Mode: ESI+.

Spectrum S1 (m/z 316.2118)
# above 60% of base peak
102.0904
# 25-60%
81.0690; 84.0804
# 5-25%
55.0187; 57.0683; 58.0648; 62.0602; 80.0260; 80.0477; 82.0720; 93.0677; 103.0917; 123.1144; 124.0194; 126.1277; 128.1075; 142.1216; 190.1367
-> C16H30NO5+; most likely C16H29NO5 as [M+H]+. No structure assigned. (p = 0.71). Eluted at 56 s.
Chance of each structure for C16H29NO5 [M+H]+: COC(=O)CCC(=O)OCCN1C(C)(C)CC(O)CC1(C)C (18%); COC(=O)CCC(=O)OC1CC(C)(C)N(CCO)C(C)(C)C1 (in silico) (8%); C=C(CC(=O)OC)OOCCN1C(C)(C)CC(O)CC1(C)C (6%); something else (68%)
Annotated peaks: 55.0187 C3H3O+; 57.0683 C4H9+; 58.0648 C3H8N+; 62.0602 C2H8NO+; 81.0690 C6H9+; 84.0804 C5H10N+; 102.0904 C5H12NO+; 126.1277 C8H16N+; 128.1075 C7H14NO+; 142.1216 C8H16NO+

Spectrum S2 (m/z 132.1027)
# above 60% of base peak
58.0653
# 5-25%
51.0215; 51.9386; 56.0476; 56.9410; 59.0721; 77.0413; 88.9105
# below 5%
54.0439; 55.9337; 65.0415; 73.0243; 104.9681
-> C6H14NO2+; most likely C6H13NO2 as [M+H]+. No structure assigned. (p = 0.79). Eluted at 102 s.
Annotated peaks: 51.0215 C4H3+; 58.0653 C3H8N+

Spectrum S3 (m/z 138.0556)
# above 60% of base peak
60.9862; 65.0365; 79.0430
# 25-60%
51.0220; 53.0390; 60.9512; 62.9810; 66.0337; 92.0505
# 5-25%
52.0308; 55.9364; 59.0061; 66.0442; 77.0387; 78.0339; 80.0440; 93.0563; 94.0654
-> Ion formula C7H8NO2+; adduct and structure open. Much of the strong signal is not assigned to this ion. Eluted at 82 s.

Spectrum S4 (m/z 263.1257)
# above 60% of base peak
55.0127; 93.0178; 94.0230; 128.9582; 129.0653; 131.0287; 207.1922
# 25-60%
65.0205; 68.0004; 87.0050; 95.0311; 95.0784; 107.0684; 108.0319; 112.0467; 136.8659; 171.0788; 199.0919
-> Best ion formula, uncertain: C15H19O4+. A better scan would help confirm this. Much of the strong signal is not assigned to this ion. Eluted at 111 s.

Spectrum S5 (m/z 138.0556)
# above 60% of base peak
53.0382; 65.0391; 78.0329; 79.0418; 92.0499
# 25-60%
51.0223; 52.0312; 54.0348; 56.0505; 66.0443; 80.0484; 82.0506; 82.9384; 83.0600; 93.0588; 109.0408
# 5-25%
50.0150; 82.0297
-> Best ion formula, uncertain: C7H8NO2+. Likely class: Pyridines and derivatives. A better scan would help confirm this. (p = 0.88). Eluted at 17 s.
Annotated peaks: 51.0223 C4H3+; 53.0382 C4H5+; 54.0348 C3H4N+; 56.0505 C3H6N+; 65.0391 C5H5+; 78.0329 C5H4N+; 80.0484 C5H6N+; 82.0297 C4H4NO+; 92.0499 C6H6N+

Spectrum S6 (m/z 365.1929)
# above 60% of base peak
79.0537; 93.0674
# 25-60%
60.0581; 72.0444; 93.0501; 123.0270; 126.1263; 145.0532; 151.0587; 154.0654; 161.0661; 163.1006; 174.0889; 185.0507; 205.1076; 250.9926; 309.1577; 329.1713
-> Losses from the precursor: 2 H2O to 329.1713. Small ions: 126.1263 C8H16N+, 72.0444 C3H6NO+. Eluted at 99 s.

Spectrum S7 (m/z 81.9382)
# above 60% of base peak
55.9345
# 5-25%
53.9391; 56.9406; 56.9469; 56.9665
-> Likely inorganic or metal-containing ion. (p = 0.80). Eluted at 15 s.

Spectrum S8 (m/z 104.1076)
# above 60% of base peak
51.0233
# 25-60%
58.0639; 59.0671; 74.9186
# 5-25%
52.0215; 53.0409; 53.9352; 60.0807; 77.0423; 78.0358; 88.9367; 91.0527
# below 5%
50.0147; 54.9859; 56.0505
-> Best ion formula, uncertain: C5H14NO+. Another ion of the same compound would help confirm this. Eluted at 97 s.

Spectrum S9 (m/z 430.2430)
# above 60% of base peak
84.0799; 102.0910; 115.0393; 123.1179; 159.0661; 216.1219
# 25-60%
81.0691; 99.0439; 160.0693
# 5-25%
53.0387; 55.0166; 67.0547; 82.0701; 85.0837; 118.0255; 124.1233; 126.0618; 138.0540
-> Tentatively COC(=O)CCC(=O)OCCN1C(C)(C)CC(OC(=O)CCC(=O)OC)CC1(C)C (C21H35NO8, [M+H]+). A better scan would help confirm this. (p = 0.70). Eluted at 86 s.
Chance of each structure for C21H35NO8 [M+H]+: COC(=O)CCC(=O)OCCN1C(C)(C)CC(OC(=O)CCC(=O)OC)CC1(C)C (70%); something else (30%)
Annotated peaks: 53.0387 C4H5+; 55.0166 C3H3O+; 67.0547 C5H7+; 81.0691 C6H9+; 84.0799 C5H10N+; 99.0439 C5H7O2+; 102.0910 C5H12NO+; 115.0393 C5H7O3+; 123.1179 C9H15+; 138.0540 C7H8NO2+; 159.0661 C7H11O4+; 216.1219 C10H18NO4+

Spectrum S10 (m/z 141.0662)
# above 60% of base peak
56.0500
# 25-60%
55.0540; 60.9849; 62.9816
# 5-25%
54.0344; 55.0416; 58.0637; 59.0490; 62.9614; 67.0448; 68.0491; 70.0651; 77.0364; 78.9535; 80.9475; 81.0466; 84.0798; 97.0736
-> C6H9N2O2+; most likely C6H8N2O2 as [M+H]+. No structure assigned. (p = 0.71). Eluted at 17 s.
Annotated peaks: 54.0344 C3H4N+; 55.0540 C4H7+; 56.0500 C3H6N+; 58.0637 C3H8N+; 59.0490 C3H7O+; 68.0491 C4H6N+; 70.0651 C4H8N+

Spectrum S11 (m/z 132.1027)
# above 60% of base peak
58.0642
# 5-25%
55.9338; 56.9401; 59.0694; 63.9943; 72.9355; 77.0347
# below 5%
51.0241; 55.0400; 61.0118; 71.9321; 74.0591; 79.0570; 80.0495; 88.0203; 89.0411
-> C6H14NO2+; most likely C6H13NO2 as [M+H]+. No structure assigned. (p = 0.81). Eluted at 62 s.
Annotated peaks: 58.0642 C3H8N+; 74.0591 C3H8NO+

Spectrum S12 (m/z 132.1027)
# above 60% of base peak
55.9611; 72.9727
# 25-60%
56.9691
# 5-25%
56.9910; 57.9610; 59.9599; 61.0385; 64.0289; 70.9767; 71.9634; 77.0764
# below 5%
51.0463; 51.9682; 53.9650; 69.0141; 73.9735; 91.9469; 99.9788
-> Best ion formula, uncertain: C6H14NO2+. A better scan would help confirm this. Much of the strong signal is not assigned to this ion. Eluted at 22 s.

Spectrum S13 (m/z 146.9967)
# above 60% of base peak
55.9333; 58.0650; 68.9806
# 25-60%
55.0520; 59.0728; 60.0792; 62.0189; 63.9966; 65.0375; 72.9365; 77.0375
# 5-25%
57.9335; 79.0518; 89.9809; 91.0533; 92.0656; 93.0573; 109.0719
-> Likely inorganic or metal-containing ion. A better scan would help confirm this. (p = 0.73). Eluted at 56 s.

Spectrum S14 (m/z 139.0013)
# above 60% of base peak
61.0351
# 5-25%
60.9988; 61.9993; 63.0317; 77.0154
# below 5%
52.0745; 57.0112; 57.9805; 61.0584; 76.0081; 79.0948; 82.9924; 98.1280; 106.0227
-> Likely inorganic or metal-containing ion. A better scan would help confirm this. (p = 0.77). Eluted at 33 s.

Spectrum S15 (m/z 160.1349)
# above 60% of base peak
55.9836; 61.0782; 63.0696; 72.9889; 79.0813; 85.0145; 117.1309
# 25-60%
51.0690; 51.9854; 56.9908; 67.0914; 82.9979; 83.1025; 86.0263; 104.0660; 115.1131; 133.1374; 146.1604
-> Losses from the precursor: CH3NO to 115.1131. Small ions: 115.1131 C7H15O+. Eluted at 18 s.

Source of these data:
Study organism: Marine sponges, algae and tunicates
Preparation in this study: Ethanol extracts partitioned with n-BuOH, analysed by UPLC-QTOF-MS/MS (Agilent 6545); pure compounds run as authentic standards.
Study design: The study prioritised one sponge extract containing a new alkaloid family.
Material: marine sponge n-BuOH extract
Extract: n-BuOH partition of EtOH extract
Method: UPLC-QTOF MS/MS, Agilent 6545
Data set: Marine Specimens Lab
